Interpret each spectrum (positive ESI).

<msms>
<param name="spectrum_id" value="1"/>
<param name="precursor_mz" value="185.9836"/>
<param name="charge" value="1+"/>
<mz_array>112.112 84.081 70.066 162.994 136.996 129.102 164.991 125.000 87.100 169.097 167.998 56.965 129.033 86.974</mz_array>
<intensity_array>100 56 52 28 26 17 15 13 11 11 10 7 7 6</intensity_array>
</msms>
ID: Reads as inorganic or metal-containing ion. A better scan would help confirm this. Estimated probability 0.78. Elutes at 13 s.

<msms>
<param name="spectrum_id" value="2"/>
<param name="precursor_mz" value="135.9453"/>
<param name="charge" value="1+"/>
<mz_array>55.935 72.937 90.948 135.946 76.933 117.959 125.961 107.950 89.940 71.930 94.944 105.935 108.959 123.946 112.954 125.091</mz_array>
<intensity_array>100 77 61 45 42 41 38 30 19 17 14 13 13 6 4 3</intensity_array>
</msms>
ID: Reads as inorganic or metal-containing ion. Estimated probability 0.80. Elutes at 4 s.

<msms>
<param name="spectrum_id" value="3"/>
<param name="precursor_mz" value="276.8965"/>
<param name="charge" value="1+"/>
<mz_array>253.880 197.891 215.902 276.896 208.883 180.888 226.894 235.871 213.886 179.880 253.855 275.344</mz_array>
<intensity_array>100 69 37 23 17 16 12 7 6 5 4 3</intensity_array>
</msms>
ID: Reads as inorganic or metal-containing ion. Estimated probability 0.80. Elutes at 3 s.

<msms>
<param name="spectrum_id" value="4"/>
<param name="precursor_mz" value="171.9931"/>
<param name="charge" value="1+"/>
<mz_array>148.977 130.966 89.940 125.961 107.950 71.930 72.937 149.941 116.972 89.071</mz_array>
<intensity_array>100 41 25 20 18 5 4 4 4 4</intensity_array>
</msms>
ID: Reads as inorganic or metal-containing ion. Estimated probability 0.80. Elutes at 2 s.

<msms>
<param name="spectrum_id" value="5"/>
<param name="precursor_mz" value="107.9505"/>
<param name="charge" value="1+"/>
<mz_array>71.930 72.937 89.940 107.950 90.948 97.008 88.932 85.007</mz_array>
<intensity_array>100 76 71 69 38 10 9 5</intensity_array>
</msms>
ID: Reads as inorganic or metal-containing ion. Estimated probability 0.80. Elutes at 4 s.

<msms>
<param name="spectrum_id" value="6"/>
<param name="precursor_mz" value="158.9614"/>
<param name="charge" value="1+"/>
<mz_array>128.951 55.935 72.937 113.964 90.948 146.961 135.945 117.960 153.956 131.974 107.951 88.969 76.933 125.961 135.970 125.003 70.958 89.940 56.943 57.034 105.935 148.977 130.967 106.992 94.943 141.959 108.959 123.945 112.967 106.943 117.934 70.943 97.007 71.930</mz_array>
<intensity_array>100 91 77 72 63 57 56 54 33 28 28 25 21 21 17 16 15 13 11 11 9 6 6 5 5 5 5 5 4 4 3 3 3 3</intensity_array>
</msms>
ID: Reads as inorganic or metal-containing ion. Estimated probability 0.80. Elutes at 7 s.

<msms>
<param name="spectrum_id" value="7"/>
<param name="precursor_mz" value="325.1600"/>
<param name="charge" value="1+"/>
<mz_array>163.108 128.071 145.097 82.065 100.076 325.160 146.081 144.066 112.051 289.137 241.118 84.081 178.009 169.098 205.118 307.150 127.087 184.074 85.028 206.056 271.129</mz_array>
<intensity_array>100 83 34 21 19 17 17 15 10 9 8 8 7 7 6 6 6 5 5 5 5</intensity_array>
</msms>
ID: [M+H]+ of C12H24N2O8; probably 5-(beta-galactosyloxy)-lysine, NCC(CCC(N)C(=O)O)OC1OC(CO)C(O)C(O)C1O or a near isomer. Class: Fatty Acyls. Estimated probability 0.72. Elutes at 15 s.
Possible structures for C12H24N2O8 [M+H]+ (probability): 72% 5-(beta-galactosyloxy)-lysine, NCC(CCC(N)C(=O)O)OC1OC(CO)C(O)C(O)C1O; 4% Galactosylhydroxylysine, NCCCCC(C(=O)O)N(O)C1OC(CO)C(O)C(O)C1O; 24% none of these
Fragment ions: m/z 82.065 C5H8N+; m/z 84.081 C5H10N+; m/z 85.028 C4H5O2+; m/z 100.076 C5H10NO+; m/z 127.087 C6H11N2O+; m/z 128.071 C6H10NO2+; m/z 144.066 C6H10NO3+; m/z 145.097 C6H13N2O2+; m/z 146.081 C6H12NO3+; m/z 163.108 C6H15N2O3+; m/z 169.098 C8H13N2O2+; m/z 205.118 C8H17N2O4+; m/z 241.118 C11H17N2O4+; m/z 271.129 C12H19N2O5+; m/z 307.150 C12H23N2O7+; m/z 325.160 precursor

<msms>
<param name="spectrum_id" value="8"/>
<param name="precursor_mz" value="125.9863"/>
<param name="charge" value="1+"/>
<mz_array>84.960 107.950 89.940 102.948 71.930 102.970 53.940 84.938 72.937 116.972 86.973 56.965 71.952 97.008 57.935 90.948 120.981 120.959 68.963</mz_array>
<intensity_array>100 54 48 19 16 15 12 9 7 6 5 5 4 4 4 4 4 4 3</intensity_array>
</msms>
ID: Reads as inorganic or metal-containing ion. Estimated probability 0.80. Elutes at 4 s.

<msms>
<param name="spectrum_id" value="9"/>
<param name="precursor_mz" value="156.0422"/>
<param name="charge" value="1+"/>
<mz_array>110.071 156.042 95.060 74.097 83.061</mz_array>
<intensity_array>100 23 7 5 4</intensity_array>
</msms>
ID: Reads as inorganic or metal-containing ion. A better scan would help confirm this. Estimated probability 0.78. Elutes at 15 s.

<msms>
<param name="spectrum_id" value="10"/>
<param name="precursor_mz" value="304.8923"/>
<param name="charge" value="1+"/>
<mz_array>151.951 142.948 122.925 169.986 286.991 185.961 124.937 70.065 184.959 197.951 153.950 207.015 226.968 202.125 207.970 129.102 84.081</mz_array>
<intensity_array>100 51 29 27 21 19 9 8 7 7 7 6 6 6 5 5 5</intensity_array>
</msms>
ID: Reads as inorganic or metal-containing ion. Estimated probability 0.80. Elutes at 14 s.

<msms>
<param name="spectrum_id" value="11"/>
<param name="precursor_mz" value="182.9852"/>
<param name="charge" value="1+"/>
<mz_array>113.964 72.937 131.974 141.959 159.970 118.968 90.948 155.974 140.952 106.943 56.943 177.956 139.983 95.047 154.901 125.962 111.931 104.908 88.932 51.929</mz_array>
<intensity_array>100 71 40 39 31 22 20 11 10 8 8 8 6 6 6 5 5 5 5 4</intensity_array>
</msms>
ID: Reads as inorganic or metal-containing ion. Estimated probability 0.80. Elutes at 3 s.

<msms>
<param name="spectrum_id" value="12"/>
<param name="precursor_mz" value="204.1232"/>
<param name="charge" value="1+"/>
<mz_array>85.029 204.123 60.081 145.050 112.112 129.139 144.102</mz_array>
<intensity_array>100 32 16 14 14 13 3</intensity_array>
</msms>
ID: [M]+ of C9H18NO4; a weak lead is Acetylcarnitine, CC(=O)OC(CC(=O)O)C[N+](C)(C)C or something close to it. Estimated probability 0.70. Elutes at 16 s.
Possible structures for C9H18NO4 [M+H]+ (probability): 30% Acetylcarnitine, CC(=O)OC(CC(=O)O)C[N+](C)(C)C; 70% none of these
Fragment ions: m/z 60.081 C3H10N+; m/z 85.029 C4H5O2+; m/z 112.112 C7H14N+; m/z 145.050 C6H9O4+; m/z 204.123 precursor

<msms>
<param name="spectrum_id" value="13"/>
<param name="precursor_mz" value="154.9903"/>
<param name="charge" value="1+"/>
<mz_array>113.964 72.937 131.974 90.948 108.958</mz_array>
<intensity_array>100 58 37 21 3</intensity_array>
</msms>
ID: Reads as inorganic or metal-containing ion. Estimated probability 0.80. Elutes at 6 s.

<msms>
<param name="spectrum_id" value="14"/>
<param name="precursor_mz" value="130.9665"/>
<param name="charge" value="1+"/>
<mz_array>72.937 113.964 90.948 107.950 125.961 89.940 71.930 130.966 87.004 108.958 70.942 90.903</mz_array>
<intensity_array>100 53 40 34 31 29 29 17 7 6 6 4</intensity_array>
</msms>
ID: Reads as inorganic or metal-containing ion. Estimated probability 0.80. Elutes at 2 s.

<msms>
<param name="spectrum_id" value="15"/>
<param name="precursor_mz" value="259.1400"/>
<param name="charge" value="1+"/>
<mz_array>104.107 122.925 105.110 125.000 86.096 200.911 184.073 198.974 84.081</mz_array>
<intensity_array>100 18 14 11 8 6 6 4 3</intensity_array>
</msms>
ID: Small ions: 104.107 C5H14NO+, 86.096 C5H12N+. Often a marker: 104.107 (choline); isomers are possible. Candidate ion formulas, none certain: C10H19N4O4+ 0.25. Elutes at 14 s.

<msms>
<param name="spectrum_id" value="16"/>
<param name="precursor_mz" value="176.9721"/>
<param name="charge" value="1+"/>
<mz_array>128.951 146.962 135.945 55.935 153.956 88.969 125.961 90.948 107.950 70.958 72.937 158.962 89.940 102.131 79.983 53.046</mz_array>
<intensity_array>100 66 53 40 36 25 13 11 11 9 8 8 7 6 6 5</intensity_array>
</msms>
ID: Reads as inorganic or metal-containing ion. Estimated probability 0.80. Elutes at 3 s.

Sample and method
Organism or sample type: Mus musculus
Mass spectrometer: Q Exactive
Preparation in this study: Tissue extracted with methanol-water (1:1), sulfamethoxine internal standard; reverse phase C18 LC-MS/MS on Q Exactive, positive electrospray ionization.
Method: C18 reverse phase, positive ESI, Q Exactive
Extract: methanol-water (1:1)
Sex: female
Material: uterus
Project: ABX 3D Mouse Plates 17-21
Keywords: Antibiotics, mouse models
MassIVE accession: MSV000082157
